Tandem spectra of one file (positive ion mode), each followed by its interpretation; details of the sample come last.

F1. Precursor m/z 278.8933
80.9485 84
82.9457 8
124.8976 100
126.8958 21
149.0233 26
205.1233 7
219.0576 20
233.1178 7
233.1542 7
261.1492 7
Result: Likely inorganic or metal-containing ion. This scan alone may not settle the call. Elutes at 0.8 min.

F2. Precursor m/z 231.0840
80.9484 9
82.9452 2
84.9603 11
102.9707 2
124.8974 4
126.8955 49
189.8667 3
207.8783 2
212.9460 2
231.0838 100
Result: Likely inorganic or metal-containing ion. Elutes at 0.9 min.

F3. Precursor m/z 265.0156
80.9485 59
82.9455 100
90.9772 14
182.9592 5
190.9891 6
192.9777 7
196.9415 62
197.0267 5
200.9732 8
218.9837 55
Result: Likely inorganic or metal-containing ion. Elutes at 0.7 min.

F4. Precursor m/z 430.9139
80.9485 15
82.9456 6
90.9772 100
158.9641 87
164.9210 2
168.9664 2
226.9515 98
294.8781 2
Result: Likely salt cluster ion: C6H6O12Na7+. Elutes at 0.8 min.

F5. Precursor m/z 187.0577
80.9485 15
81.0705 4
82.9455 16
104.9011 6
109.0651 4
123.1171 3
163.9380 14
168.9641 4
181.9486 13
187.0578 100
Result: Best ion formula, uncertain: C6H12NaO5+. This scan alone may not settle the call. Elutes at 1.0 min.

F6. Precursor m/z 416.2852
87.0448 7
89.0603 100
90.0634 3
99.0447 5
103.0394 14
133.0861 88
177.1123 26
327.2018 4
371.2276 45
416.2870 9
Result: Ion C18H42NO9+, likely [M+NH4]+ of C18H38O9; structure open. Elutes at 4.0 min.
Possible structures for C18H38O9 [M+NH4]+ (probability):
3,6,9,12,15,18,21,24-octaoxahexacosan-1-ol, CCOCCOCCOCCOCCOCCOCCOCCOCCO, p=0.41
other, p=0.59
Annotated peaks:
87.0448 C4H7O2+
89.0603 C4H9O2+
99.0447 C5H7O2+
103.0394 C4H7O3+
133.0861 C6H13O3+
177.1123 C8H17O4+
327.2018 C14H31O8+ (C4H11NO lost)
371.2276 C16H35O9+ (C2H7N lost)
416.2870 C18H42NO9+ precursor

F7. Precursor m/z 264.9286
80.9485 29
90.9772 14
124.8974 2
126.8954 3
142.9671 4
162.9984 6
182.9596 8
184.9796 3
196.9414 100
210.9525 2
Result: Likely inorganic or metal-containing ion. Elutes at 1.0 min.

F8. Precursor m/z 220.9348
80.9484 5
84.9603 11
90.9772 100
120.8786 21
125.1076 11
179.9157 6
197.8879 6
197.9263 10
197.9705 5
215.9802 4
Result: Likely inorganic or metal-containing ion. Elutes at 0.9 min.

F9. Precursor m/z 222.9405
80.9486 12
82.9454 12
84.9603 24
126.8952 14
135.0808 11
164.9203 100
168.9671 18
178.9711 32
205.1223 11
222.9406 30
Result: Likely inorganic or metal-containing ion. Elutes at 0.8 min.

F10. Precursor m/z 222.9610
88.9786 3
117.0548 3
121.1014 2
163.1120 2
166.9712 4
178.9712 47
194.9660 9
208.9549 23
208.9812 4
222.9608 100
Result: Precursor loses CO to 194.9660, CO2 to 178.9712. Elutes at 1.1 min.

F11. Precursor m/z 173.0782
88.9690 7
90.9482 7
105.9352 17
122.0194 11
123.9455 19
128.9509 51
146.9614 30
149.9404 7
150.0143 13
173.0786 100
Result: Likely inorganic or metal-containing ion. This scan alone may not settle the call. Elutes at 1.2 min.

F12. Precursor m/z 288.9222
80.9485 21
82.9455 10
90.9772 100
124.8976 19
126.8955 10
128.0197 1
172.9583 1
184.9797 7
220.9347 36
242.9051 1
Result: Likely inorganic or metal-containing ion. Elutes at 0.9 min.

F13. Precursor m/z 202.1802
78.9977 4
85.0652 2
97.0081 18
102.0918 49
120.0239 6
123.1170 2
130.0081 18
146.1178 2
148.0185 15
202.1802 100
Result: Composition C11H24NO2+; not identified further. Elutes at 1.0 min.

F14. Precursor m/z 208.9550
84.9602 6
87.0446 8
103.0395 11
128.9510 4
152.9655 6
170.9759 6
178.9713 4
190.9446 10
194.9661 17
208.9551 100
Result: Likely inorganic or metal-containing ion. This scan alone may not settle the call. Elutes at 1.1 min.

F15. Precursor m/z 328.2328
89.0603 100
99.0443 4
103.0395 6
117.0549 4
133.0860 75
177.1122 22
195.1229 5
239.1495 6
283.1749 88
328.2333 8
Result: [M+NH4]+ of C14H30O7; best candidate, uncertain: CCOCCOCCOCCOCCOCCOCCO. Likely class: Organooxygen compounds. Elutes at 3.3 min.
Possible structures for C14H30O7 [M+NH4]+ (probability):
CCOCCOCCOCCOCCOCCOCCO, p=0.62
other, p=0.38
Annotated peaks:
89.0603 C4H9O2+
99.0443 C5H7O2+
103.0395 C4H7O3+
133.0860 C6H13O3+
177.1122 C8H17O4+
195.1229 C8H19O5+
239.1495 C10H23O6+ (C4H11NO lost)
328.2333 C14H34NO7+ precursor

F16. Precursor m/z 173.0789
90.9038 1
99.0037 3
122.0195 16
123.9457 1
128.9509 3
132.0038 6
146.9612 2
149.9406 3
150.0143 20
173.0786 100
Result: Likely inorganic or metal-containing ion. This scan alone may not settle the call. Elutes at 0.8 min.

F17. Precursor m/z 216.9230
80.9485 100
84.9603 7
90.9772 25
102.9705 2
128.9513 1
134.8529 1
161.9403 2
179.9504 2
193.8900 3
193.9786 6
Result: Likely inorganic or metal-containing ion. Elutes at 0.9 min.

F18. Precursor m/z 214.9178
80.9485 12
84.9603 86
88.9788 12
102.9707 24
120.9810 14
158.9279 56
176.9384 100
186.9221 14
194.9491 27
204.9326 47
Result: Likely inorganic or metal-containing ion. Elutes at 0.9 min.

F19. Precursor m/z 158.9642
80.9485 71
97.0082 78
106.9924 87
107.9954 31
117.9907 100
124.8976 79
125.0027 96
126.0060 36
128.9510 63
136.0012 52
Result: Likely inorganic or metal-containing ion. This scan alone may not settle the call. Elutes at 0.8 min.

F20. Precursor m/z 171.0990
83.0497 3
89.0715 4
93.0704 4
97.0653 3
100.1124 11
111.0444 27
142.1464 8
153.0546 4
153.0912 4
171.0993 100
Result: Low-mass fragments fit 111.0444 C6H7O2+, 97.0653 C6H9O+. Elutes at 3.5 min.

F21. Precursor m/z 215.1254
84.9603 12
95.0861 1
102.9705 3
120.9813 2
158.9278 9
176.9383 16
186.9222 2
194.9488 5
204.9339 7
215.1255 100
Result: Likely inorganic or metal-containing ion. Elutes at 3.6 min.

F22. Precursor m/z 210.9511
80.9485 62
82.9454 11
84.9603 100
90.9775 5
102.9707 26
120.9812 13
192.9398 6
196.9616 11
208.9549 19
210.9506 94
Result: Likely inorganic or metal-containing ion. Elutes at 0.8 min.

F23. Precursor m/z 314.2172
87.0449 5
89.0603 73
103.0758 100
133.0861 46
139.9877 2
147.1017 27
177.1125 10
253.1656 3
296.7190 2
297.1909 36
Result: [M+NH4]+ of C13H28O7, probably hexaethylene glycol monomethyl ether, COCCOCCOCCOCCOCCOCCO. Elutes at 4.0 min.
Possible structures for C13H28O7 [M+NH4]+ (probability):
hexaethylene glycol monomethyl ether, COCCOCCOCCOCCOCCOCCO, p=0.80
other, p=0.20
Annotated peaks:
87.0449 C4H7O2+
89.0603 C4H9O2+
103.0758 C5H11O2+ (piece *CCOCCOC)
133.0861 C6H13O3+
147.1017 C7H15O3+ (piece *CCOCCOCCOC)
297.1909 C13H29O7+ (NH3 lost)

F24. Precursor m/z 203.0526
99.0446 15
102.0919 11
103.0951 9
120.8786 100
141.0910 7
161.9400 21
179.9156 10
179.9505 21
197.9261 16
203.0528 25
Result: Best ion formula, uncertain: C6H12NaO6+. The call may need more than this one scan. Some main peaks are unassigned, so the spectrum may be mixed. Elutes at 0.8 min.

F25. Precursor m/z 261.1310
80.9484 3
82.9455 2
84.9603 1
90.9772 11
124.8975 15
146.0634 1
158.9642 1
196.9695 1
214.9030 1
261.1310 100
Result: Likely inorganic or metal-containing ion. Elutes at 0.9 min.

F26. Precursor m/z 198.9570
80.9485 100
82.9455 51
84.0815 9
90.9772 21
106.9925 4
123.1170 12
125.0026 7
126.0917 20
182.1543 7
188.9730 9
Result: Likely inorganic or metal-containing ion. Elutes at 1.0 min.

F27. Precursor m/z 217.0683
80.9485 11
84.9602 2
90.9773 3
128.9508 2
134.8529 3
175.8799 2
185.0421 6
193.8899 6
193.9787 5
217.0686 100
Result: Best ion formula, uncertain: C7H14NaO6+. This scan alone may not settle the call. Elutes at 0.8 min.

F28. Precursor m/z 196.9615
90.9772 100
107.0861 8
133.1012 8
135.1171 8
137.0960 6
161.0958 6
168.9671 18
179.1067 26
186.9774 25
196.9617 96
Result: Precursor loses CO to 168.9671. Elutes at 1.1 min.

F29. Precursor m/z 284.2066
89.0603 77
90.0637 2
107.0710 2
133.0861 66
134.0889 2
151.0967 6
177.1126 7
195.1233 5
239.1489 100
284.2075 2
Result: [M+NH4]+ of C12H26O6; best candidate, uncertain: 3,6,9,12,15-Pentaoxaheptadecan-1-ol, CCOCCOCCOCCOCCOCCO. Elutes at 2.9 min.
Possible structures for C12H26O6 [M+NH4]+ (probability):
3,6,9,12,15-Pentaoxaheptadecan-1-ol, CCOCCOCCOCCOCCOCCO, p=0.55
other, p=0.45
Annotated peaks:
89.0603 C4H9O2+
133.0861 C6H13O3+
151.0967 C6H15O4+
195.1233 C8H19O5+ (C4H11NO lost)
239.1489 C10H23O6+ (C2H7N lost)
284.2075 C12H30NO6+ precursor

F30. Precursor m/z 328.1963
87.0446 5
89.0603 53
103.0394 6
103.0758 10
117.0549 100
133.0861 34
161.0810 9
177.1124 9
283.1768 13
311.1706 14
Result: [M+NH4]+ of C13H26O8, probably COC(=O)COCCOCCOCCOCCOCCO. Elutes at 4.0 min.
Possible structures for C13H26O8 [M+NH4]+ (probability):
COC(=O)COCCOCCOCCOCCOCCO, p=0.72
other, p=0.28
Annotated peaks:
87.0446 C4H7O2+
89.0603 C4H9O2+ (piece *CCOCCO)
103.0394 C4H7O3+
103.0758 C5H11O2+
117.0549 C5H9O3+
133.0861 C6H13O3+ (piece *CCOCCOCCO)
161.0810 C7H13O4+
177.1124 C8H17O4+ (piece *CCOCCOCCOCCO)
283.1768 C12H27O7+ (CH3NO lost)
311.1706 C13H27O8+ (NH3 lost)

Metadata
Source given for the study: environmental samples
Acquired on: Q Exactive
Preparation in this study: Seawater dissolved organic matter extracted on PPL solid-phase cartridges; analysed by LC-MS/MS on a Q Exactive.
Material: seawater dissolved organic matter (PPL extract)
Extract: PPL solid phase extraction
Setting: coastal survey (MBHUI)
Title: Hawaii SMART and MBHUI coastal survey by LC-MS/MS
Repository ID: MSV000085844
